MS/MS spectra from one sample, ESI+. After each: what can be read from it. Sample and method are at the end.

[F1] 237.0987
strong (>30%): 101.0592 [C5H9O2+ loss of C5H4N4O] 137.0453 [C5H5N4O+ loss of C5H8O2] 237.0975 [C10H13N4O3+ precursor]
weak (<5%): 73.0642 81.0330 [C5H5O+ loss of C5H8N4O2] 83.0485 109.1006 115.0749 135.0800 149.0955 159.1162 163.0747 163.1114 163.1478 177.0906 177.1267 191.0815 191.1178 191.1420 205.0854 205.1223 209.0947 219.0376 219.0754 219.1140 219.1360 219.1745 220.0956
What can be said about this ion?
[M+H]+ of C10H12N4O3, probably Didanosine, O=c1nc[nH]c2c1ncn2C1CCC(CO)O1. Likely class: Purine nucleosides. Estimated probability 0.72. RT 73 s.
Ranked candidates for C10H12N4O3 [M+H]+: Didanosine, O=c1nc[nH]c2c1ncn2C1CCC(CO)O1 (0.72); CC1OC(n2ncc3c(=O)[nH]cnc32)CC1O (0.05); O=c1[nH]ncc2c1ncn2C1CCC(CO)O1 (0.03); something else (0.20)

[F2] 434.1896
strong (>30%): 434.1880 [C17H32N5O4S2+ precursor]
medium (5-30%): 169.0967 [C8H13N2O2+] 201.0688 306.1298 [C12H24N3O2S2+ loss of C5H8N2O2] 323.1562 [C12H27N4O2S2+ loss of C5H5NO2] 374.1672 [C15H28N5O2S2+ loss of C2H4O2] 392.1777 [C15H30N5O3S2+ loss of C2H2O] 416.1779 [C17H30N5O3S2+ loss of H2O]
weak (<5%): 72.0804 [C4H10N+] 170.1005 183.1123 [C9H15N2O2+] 215.0844 218.0954 235.0565 239.1863 [C12H23N4O+ loss of C5H9NO3S2] 240.1699 [C12H22N3O2+ loss of C5H10N2O2S2] 252.0830 257.1968 [C12H25N4O2+ loss of C5H7NO2S2] 266.0985 [C9H20N3O2S2+ loss of C8H12N2O2] 272.1421 [C12H22N3O2S+ loss of C5H10N2O2S] 289.1691 [C12H25N4O2S+ loss of C5H7NO2S] 304.1142 [C12H22N3O2S2+ loss of C5H10N2O2] 324.1592 347.1562 [C14H27N4O2S2+ loss of C3H5NO2] 363.1141 [C13H23N4O4S2+ loss of C4H9N] 368.2282 [C17H30N5O4+ loss of H2S2] 375.1486 417.1623
What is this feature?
Ion C17H32N5O4S2+, likely [M+H]+ of C17H31N5O4S2; structure open. This scan alone may not settle the call. Estimated probability 0.78. RT 70 s.

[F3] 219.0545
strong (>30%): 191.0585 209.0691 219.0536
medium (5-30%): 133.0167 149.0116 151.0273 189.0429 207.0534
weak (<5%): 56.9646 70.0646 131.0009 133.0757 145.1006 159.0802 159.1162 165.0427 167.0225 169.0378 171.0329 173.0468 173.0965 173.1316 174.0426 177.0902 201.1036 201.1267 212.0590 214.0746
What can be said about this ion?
Reads as calcium adduct ion (CaC7H15O5+). Estimated probability 0.92. RT 109 s.

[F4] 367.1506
strong (>30%): 189.0688 [C15H9+ loss of C2H14N2O7] 229.0966 [C13H13N2O2+ loss of C4H10O5] 230.0806 [C13H12NO3+ loss of C4H11NO4] 247.1071 [C13H15N2O3+ loss of C4H8O4] 332.1121 [C17H18NO6+ loss of H2O + NH3] 367.1507 [C17H23N2O7+ precursor]
medium (5-30%): 130.0648 [C9H8N+] 144.0803 [C10H10N+] 156.0804 [C11H10N+] 160.0422 183.0581 184.0750 [C12H10NO+ loss of C5H13NO6] 188.0703 [C11H10NO2+ loss of C6H13NO5] 202.0859 [C12H12NO2+ loss of C5H11NO5] 205.0968 [C11H13N2O2+ loss of C6H10O5] 228.0649 254.0805 [C15H12NO3+ loss of C2H11NO4] 258.1118 [C15H16NO3+ loss of C2H7NO4] 271.1069 [C15H15N2O3+ loss of C2H8O4] 276.1223 [C15H18NO4+ loss of C2H5NO3] 284.0911 [C16H14NO4+ loss of CH9NO3] 294.1332 [C15H20NO5+ loss of C2H3NO2] 296.0913 [C17H14NO4+ loss of H9NO3] 314.1015 [C17H16NO5+ loss of 2 H2O + NH3] 323.1047 331.1283 [C17H19N2O5+ loss of 2 H2O] 349.1388 [C17H21N2O6+ loss of H2O] 350.1225 [C17H20NO7+ loss of NH3]
Best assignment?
Likely 1-beta-D-Glucopyranosyl-L-tryptophan, NC(Cc1cn(C2OC(CO)C(O)C(O)C2O)c2ccccc12)C(=O)O or a close isomer (C17H22N2O7, [M+H]+). Estimated probability 0.72. RT 70 s.
Ranked candidates for C17H22N2O7 [M+H]+: Tryptophan 2-C-mannoside, NC(Cc1c(C2OC(CO)C(O)C(O)C2O)[nH]c2ccccc12)C(=O)O (0.30); O=C(O)C1Cc2c([nH]c3ccccc23)C(C(O)C(O)C(O)C(O)CO)N1 (0.12); 1-beta-D-Glucopyranosyl-L-tryptophan, NC(Cc1cn(C2OC(CO)C(O)C(O)C2O)c2ccccc12)C(=O)O (0.10); something else (0.48)

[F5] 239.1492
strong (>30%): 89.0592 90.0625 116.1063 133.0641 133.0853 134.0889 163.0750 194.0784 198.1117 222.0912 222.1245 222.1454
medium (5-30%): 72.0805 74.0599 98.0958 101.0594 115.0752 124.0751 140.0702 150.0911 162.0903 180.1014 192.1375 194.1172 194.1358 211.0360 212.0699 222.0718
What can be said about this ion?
Tentative composition C10H23O6+. Much of the strong signal is not assigned to this ion. RT 134 s.

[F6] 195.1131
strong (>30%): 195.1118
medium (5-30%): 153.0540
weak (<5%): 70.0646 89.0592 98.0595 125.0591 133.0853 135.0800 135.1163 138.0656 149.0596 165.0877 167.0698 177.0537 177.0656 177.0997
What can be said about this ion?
Ion C10H15N2O2+, likely [M+H]+ of C10H14N2O2; structure open. RT 127 s.

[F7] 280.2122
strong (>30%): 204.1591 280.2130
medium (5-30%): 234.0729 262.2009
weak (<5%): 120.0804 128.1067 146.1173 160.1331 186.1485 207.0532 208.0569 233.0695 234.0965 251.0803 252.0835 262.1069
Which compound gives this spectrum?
Precursor loses H2O to 262.2009. Formula candidates: C13H30NO5+ (59% of fragment height). If right, neutral C13H29NO5, [M+H]+. Assuming C13H30NO5+: main product ions: 262.2009 C13H28NO4+, 204.1591 C10H22NO3+, 146.1173 C7H16NO2+, 128.1067 C7H14NO+. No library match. RT 94 s.

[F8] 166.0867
strong (>30%): 120.0803 [C8H10N+ phenylalanine immonium] 166.0857 [C9H12NO2+ precursor]
medium (5-30%): 135.0799
weak (<5%): 107.0486 131.0486 [C9H7O+ loss of H2O + NH3] 138.0546 138.0909 148.0747 148.1116 149.0592
Identity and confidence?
[M+H]+ of C9H11NO2, probably Phenylalanine, NC(Cc1ccccc1)C(=O)O. Estimated probability 0.75. RT 84 s.
Ranked candidates for C9H11NO2 [M+H]+: Phenylalanine, NC(Cc1ccccc1)C(=O)O (0.75); something else (0.25)

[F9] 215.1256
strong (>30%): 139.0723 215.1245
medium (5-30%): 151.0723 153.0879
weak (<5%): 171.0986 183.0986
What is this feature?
[M+H]+ of C7H14N6O2; a weak lead is 2-N,4-N-bis(methoxymethyl)-1,3,5-triazine-2,4,6-triamine, COCNc1nc(N)nc(NCOC)n1 or something close to it. Estimated probability 0.51. RT 81 s.
Ranked candidates for C7H14N6O2 [M+H]+: 2-N,2-N-bis(methoxymethyl)-1,3,5-triazine-2,4,6-triamine, COCN(COC)c1nc(N)nc(N)n1 (0.30); 2-N,4-N-bis(methoxymethyl)-1,3,5-triazine-2,4,6-triamine, COCNc1nc(N)nc(NCOC)n1 (0.30); something else (0.40)

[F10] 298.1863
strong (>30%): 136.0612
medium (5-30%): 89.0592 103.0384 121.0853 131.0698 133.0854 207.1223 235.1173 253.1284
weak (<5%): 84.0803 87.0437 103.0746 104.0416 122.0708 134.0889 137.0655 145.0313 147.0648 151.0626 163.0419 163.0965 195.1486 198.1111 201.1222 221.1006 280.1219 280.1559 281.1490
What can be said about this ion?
Composition C12H28NO7+; not identified further. This scan alone may not settle the call. RT 135 s.

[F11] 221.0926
strong (>30%): 175.0862 [C10H11N2O+ loss of CH2O2] 221.0910 [C11H13N2O3+ precursor]
medium (5-30%): 158.0596 [C10H8NO+ loss of CH5NO2]
weak (<5%): 130.0646 [C9H8N+ loss of C2H5NO3] 132.0438 147.0803 157.0755 161.0599 161.0958 161.1321 186.0548 203.0818 203.1426 204.0649 [C11H10NO3+ loss of NH3]
Which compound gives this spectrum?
[M+H]+ of C11H12N2O3; best candidate, uncertain: Oxindolylalanine, NC(CC1C(=O)Nc2ccccc21)C(=O)O. Likely class: Indoles and derivatives. Estimated probability 0.63. RT 82 s.
Ranked candidates for C11H12N2O3 [M+H]+: Oxindolylalanine, NC(CC1C(=O)Nc2ccccc21)C(=O)O (0.63); O=C(O)C1CC2c3ccccc3NOC2N1 (0.04); 2-(3-amino-2-oxo-3,4-dihydro-1H-quinolin-4-yl)acetic acid, NC1C(=O)Nc2ccccc2C1CC(=O)O (0.04); O=C(O)C1CC2(O)c3ccccc3NC2N1 (0.03); something else (0.26)

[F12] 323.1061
strong (>30%): 189.0686 [C7H13N2O2S+ loss of C8H6O2]
medium (5-30%): 107.0501 277.0984 305.0923
weak (<5%): 84.0819 122.0607 122.0709 123.0786 124.0878 126.0364 130.0868 143.0635 191.0810 193.0827 199.0521 206.0668 229.0633 287.0986 291.1915 305.0652 305.1465 306.1444
Identity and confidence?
Tentative composition C15H19N2O4S+. Estimated probability 0.66. RT 115 s.

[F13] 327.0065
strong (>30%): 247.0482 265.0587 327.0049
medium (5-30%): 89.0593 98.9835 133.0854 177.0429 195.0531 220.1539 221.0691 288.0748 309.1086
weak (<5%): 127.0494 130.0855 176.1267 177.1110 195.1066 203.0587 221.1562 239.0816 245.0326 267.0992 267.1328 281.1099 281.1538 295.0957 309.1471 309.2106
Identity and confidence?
Precursor loses SO3 to 247.0482. Low-mass fragments fit 89.0593 C4H9O2+. No confident formula. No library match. RT 67 s.

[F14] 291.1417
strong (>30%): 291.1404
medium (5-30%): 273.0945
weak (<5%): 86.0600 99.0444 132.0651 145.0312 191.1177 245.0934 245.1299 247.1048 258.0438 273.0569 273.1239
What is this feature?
Composition C11H24NaO7+; not identified further. This ion alone may not settle the call. RT 118 s.

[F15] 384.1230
strong (>30%): 160.0422 [C6H10NO2S+] 189.0687 323.1051 [C15H19N2O4S+ loss of CH3NO2]
medium (5-30%): 107.0488 [C7H7O+] 183.0585 [C8H11N2OS+] 191.0808 [C10H11N2O2+ loss of C6H11NO4S] 229.0633 [C9H13N2O3S+ loss of C7H9NO3] 235.0685 252.0717 277.0995 [C14H17N2O2S+ loss of C2H5NO4] 295.1108 [C14H19N2O3S+ loss of C2H3NO3] 305.0948 [C15H17N2O3S+ loss of CH5NO3] 321.0910 349.0844 [C16H17N2O5S+ loss of H2O + NH3]
weak (<5%): 113.0344 [C4H5N2O2+] 116.0705 122.0594 136.0618 141.0292 143.0634 163.0858 174.0576 [C7H12NO2S+] 180.0651 184.0964 208.0599 [C10H10NO4+ loss of C6H12N2O2S] 243.1120 273.0531 367.0930
Which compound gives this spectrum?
[M+H]+ of C16H21N3O6S; a weak lead is amoxicilloic acid, CC1(C)SC(C(NC(=O)C(N)c2ccc(O)cc2)C(=O)O)NC1C(=O)O or something close to it. Likely class: Carboxylic acids and derivatives. Estimated probability 0.52. RT 77 s.
Ranked candidates for C16H21N3O6S [M+H]+: amoxicilloic acid, CC1(C)SC(C(NC(=O)C(N)c2ccc(O)cc2)C(=O)O)NC1C(=O)O (0.52); CC(C)(S)C(N=CC(NC(=O)C(N)c1ccc(O)cc1)C(=O)O)C(=O)O (0.05); something else (0.43)

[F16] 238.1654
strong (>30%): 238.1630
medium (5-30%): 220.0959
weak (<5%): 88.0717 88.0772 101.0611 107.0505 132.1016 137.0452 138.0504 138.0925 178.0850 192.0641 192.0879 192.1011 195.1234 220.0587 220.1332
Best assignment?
Composition C10H24NO5+; not identified further. This scan alone may not settle the call. RT 75 s.

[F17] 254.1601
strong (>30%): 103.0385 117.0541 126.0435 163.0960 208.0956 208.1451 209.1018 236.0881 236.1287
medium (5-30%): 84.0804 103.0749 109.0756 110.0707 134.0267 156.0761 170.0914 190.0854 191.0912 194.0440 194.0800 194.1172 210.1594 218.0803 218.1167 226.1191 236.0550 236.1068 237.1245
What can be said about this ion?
Composition C10H24NO6+; not identified further. This scan alone may not settle the call. RT 95 s.

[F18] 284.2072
strong (>30%): 89.0592 [C4H9O2+ loss of C8H21NO4] 133.0853 [C6H13O3+ loss of C6H17NO3] 199.1428 239.1485 [C10H23O6+ loss of C2H7N] 266.1394
medium (5-30%): 84.0805 100.0752 114.0663 128.0706 136.0617 136.0752 141.0543 [C7H9O3+ loss of C5H21NO3] 170.1371 177.1117 195.0773 203.0434 209.0928 224.0910 224.1287 238.0708 238.1189 238.1562 248.1027 248.1283 256.1295 266.1087 267.0983 267.1343
What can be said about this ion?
Ion C12H30NO6+, likely [M+NH4]+ of C12H26O6; structure open. Likely class: Organooxygen compounds. This scan alone may not settle the call. Estimated probability 0.86. RT 73 s.
Ranked candidates for C12H26O6 [M+NH4]+: 3,6,9,12,15-Pentaoxaheptadecan-1-ol, CCOCCOCCOCCOCCOCCO (0.49); something else (0.51)

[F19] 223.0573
strong (>30%): 88.0211 [C3H6NS+ loss of C4H9NO2S] 120.0803 206.0299 [C7H12NO2S2+ loss of NH3]
medium (5-30%): 101.0593 [C5H9O2+ loss of C2H6N2S2] 102.0544 [C4H8NO2+ loss of C3H7NS2] 117.0542 123.0912 [C7H11N2+ loss of H4O2S2] 137.1069 205.0970 206.1168 223.0553 [C7H15N2O2S2+ precursor]
weak (<5%): 87.0436 [C4H7O2+ loss of C3H8N2S2] 107.0852 122.0085 149.0951 149.1324 155.0203 163.0748 163.1108 177.0645 177.0912 177.1026 178.0856 180.1013 191.1058 195.0521 205.1187 213.0614
What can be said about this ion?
Tentative composition C7H15N2O2S2+. This spectrum alone may not be enough to confirm it. Estimated probability 0.83. RT 108 s.
Ranked candidates for C7H14N2O2S2 [M+H]+: 2-amino-4-(dimethylcarbamothioylsulfanyl)butanoic acid, CN(C)C(=S)SCCC(N)C(=O)O (0.38); something else (0.62)

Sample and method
Source given for the study: environmental samples
Mass spectrometer: LTQ Orbitrap Elite
Material: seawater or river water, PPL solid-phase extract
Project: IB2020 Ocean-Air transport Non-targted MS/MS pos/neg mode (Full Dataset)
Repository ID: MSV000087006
